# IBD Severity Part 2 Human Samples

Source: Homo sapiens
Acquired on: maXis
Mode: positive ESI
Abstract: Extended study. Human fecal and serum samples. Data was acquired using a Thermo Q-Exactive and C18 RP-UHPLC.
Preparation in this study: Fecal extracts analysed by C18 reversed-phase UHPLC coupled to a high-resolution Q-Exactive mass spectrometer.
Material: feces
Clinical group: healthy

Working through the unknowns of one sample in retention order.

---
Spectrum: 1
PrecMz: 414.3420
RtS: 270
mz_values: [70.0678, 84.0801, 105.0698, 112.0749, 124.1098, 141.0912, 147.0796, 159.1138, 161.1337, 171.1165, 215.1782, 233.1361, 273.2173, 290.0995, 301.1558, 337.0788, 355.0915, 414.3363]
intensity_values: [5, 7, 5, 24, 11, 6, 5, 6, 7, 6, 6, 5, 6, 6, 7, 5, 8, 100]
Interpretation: Best ion formula, uncertain: C27H44NO2+. This scan alone may not settle the call. (p = 0.82).
Ranked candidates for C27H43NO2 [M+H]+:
  0.09 CC(C)CCCC(C)C1CCC2C3CC(=O)C4=CC(=NO)CCC4(C)C3CCC12C
  0.09 CC(CN1CCCC(=O)C1)C1CCC2C3CC=C4CC(O)CCC4(C)C3CCC12C
  0.06 CC(C)CCCC(C)C1CCC2C3CC(=O)C4=CNC(=O)CCC4(C)C3CCC12C
  0.04 CC(CC1CCN(C)C1=O)C1CCC2C3CC=C4CC(O)CCC4(C)C3CCC12C
  0.03 CC(CN1CCC(=O)CC1)C1CCC2C3CC=C4CC(O)CCC4(C)C3CCC12C
  0.69 not listed
Peak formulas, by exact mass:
  m/z 414.3363 C27H44NO2+ (precursor)
  m/z 273.2173 C19H29O+
  m/z 215.1782 C16H23+
  m/z 171.1165 C13H15+
  m/z 161.1337 C12H17+
  m/z 147.0796 C10H11O+
  m/z 141.0912 C8H13O2+
  m/z 124.1098 C8H14N+
  m/z 112.0749 C6H10NO+
  m/z 105.0698 C8H9+
  m/z 84.0801 C5H10N+

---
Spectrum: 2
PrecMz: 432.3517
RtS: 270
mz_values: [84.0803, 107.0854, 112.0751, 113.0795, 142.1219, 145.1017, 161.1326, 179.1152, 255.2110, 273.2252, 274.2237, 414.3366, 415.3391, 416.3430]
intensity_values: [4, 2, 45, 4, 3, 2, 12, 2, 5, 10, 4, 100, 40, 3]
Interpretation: Tentatively CC1CNC2C(C)C3C(CC4C5CCC6CC(O)CCC6(C)C5CCC43C)OC2(O)C1 or a related isomer (C27H45NO3, [M+H]+). Class: Steroids and steroid derivatives. (p = 0.51).
Ranked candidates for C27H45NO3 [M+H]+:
  0.35 CC1CNC2C(C)C3C(CC4C5CCC6CC(O)CCC6(C)C5CCC43C)OC2(O)C1
  0.06 CC1CNC2(CC1O)OC1CC3C4CCC5CC(O)CCC5(C)C4CCC3(C)C1C2C
  0.03 Peimine, CC1CCC2N(C1)CC1C3CC4C(CC(O)C5CC(O)CCC54C)C3CCC1C2(C)O
  0.56 not listed
Peak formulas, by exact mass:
  m/z 414.3366 C27H44NO2+
  m/z 255.2110 C19H27+
  m/z 161.1326 C12H17+
  m/z 112.0751 C6H10NO+
  m/z 84.0803 C5H10N+

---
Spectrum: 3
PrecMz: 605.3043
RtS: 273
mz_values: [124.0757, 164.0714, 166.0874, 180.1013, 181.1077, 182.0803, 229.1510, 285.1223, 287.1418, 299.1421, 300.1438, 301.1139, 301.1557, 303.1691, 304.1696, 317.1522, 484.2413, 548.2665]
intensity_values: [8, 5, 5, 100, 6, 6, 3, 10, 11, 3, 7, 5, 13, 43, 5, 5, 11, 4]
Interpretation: Best ion formula, uncertain: C33H41N4O7+. This scan alone may not settle the call. (p = 0.72).
Peak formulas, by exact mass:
  m/z 317.1522 C22H21O2+
  m/z 303.1691 C17H23N2O3+
  m/z 300.1438 C14H22NO6+
  m/z 287.1418 C21H19O+
  m/z 285.1223 C16H17N2O3+
  m/z 182.0803 C9H12NO3+
  m/z 180.1013 C10H14NO2+
  m/z 166.0874 C9H12NO2+
  m/z 164.0714 C9H10NO2+
  m/z 124.0757 C7H10NO+
